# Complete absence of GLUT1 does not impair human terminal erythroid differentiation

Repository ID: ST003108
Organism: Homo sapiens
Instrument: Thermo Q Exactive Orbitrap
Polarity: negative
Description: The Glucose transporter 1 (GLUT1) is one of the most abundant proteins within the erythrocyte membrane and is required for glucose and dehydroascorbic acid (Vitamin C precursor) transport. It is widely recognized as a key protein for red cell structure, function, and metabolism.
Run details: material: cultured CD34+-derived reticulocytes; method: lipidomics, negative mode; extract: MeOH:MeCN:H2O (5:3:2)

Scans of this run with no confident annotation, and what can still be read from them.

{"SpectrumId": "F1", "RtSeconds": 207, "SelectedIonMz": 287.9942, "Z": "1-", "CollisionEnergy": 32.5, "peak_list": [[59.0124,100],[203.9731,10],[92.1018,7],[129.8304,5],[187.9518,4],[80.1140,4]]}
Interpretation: Formula candidates: C8H8N3O5P2- (score 0.16, explains 60%).

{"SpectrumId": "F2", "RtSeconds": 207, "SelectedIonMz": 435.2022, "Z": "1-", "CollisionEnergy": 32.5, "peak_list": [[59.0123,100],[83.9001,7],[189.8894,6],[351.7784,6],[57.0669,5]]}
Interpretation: Tentative composition C23H31O8-. Much of the strong signal is not assigned to this ion.

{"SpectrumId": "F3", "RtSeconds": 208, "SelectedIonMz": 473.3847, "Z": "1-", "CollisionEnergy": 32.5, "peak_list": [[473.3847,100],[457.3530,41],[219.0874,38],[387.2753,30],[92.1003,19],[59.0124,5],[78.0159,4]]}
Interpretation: Formula candidates: C28H49N4O2- (score 0.11, explains 76%).

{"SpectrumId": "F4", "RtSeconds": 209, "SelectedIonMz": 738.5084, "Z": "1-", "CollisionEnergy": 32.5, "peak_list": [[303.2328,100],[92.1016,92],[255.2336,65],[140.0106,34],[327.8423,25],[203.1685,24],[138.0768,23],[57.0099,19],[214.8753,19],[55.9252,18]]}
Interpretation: Probably PE 36:4, C41H74NO8P, as [M-H]-.

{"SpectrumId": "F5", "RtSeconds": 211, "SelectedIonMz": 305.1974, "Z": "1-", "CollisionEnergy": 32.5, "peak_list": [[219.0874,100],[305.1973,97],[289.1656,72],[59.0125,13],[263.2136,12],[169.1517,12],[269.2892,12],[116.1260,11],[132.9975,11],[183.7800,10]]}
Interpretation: Formula candidates: C16H25N4O2- (score 0.14, explains 52%).

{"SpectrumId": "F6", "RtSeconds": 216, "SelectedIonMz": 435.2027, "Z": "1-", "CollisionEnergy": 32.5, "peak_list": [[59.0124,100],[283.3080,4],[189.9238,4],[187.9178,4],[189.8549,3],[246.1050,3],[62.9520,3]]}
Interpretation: Tentative composition C23H31O8-. This scan alone may not settle the call.

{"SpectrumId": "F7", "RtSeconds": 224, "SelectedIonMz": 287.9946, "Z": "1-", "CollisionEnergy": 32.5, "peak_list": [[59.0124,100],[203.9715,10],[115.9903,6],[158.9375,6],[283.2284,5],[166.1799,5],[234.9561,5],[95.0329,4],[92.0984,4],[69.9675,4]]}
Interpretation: Formula candidates: C8H8N3O5P2- (score 0.15, explains 51%).

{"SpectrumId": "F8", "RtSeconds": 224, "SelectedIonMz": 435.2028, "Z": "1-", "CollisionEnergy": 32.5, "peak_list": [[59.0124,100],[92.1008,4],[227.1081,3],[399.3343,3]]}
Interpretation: Tentative composition C23H31O8-. This scan alone may not settle the call.

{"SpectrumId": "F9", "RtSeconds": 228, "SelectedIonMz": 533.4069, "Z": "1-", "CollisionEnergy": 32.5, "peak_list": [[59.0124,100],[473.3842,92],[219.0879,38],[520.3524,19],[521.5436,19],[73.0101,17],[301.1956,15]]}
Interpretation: Losses from the precursor: C2H4O2 to 473.3842. Tentative composition C30H53N4O4-. This scan alone may not settle the call.

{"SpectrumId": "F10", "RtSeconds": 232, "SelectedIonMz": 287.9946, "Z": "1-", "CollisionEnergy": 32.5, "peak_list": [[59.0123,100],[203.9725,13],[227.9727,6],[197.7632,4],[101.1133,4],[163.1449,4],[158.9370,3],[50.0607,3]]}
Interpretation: Formula candidates: C8H8N3O5P2- (score 0.37, explains 63%).

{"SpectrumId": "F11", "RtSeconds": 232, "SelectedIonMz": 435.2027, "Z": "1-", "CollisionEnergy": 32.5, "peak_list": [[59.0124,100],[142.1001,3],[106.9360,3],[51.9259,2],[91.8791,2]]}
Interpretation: Tentative composition C23H31O8-. Much of the strong signal is not assigned to this ion.

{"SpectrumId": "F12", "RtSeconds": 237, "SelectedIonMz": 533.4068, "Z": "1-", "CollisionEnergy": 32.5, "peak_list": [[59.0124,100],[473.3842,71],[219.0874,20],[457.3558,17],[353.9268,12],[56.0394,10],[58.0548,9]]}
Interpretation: Losses from the precursor: C2H4O2 to 473.3842. Tentative composition C30H53N4O4-. This scan alone may not settle the call.

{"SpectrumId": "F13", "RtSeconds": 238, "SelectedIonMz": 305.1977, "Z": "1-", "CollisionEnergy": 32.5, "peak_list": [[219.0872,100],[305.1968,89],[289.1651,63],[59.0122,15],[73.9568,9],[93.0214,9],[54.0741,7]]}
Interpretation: Formula candidates: C16H25N4O2- (score 0.64, explains 81%). The first would be C16H26N4O2 as [M-H]-. Assuming C16H25N4O2-: fragment formulas: 289.1651 C15H21N4O2-, 219.0872 C10H11N4O2-.

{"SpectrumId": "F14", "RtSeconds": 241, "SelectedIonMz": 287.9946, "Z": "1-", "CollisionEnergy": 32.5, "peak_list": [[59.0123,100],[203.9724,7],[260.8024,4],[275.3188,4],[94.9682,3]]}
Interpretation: Formula candidates: C8H8N3O5P2- (score 0.23, explains 79%).

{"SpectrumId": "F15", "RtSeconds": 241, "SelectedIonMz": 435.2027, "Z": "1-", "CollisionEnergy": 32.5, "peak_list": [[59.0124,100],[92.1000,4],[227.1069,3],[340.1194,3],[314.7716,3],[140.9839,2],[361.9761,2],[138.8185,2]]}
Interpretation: Tentative composition C23H31O8-. This scan alone may not settle the call.

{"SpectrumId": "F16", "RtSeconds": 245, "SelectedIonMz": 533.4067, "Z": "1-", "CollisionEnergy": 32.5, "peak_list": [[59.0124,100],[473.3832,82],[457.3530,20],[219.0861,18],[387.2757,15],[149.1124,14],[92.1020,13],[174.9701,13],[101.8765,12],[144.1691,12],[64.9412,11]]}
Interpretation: Losses from the precursor: C2H4O2 to 473.3832. Tentative composition C30H53N4O4-. This scan alone may not settle the call.

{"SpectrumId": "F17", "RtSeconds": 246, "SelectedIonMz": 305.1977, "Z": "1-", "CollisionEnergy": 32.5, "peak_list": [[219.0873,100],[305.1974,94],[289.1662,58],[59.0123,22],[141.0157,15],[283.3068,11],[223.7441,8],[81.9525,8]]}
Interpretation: Formula candidates: C16H25N4O2- (score 0.48, explains 63%).

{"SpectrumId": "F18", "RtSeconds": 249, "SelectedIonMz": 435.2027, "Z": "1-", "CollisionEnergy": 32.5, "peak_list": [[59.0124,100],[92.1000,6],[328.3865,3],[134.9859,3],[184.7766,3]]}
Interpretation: Tentative composition C23H31O8-.

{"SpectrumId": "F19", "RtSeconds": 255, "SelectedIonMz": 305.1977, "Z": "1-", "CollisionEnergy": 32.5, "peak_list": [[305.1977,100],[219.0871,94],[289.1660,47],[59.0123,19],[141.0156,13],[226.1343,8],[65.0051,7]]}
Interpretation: Formula candidates: C16H25N4O2- (score 0.64, explains 79%). The first would be C16H26N4O2 as [M-H]-.
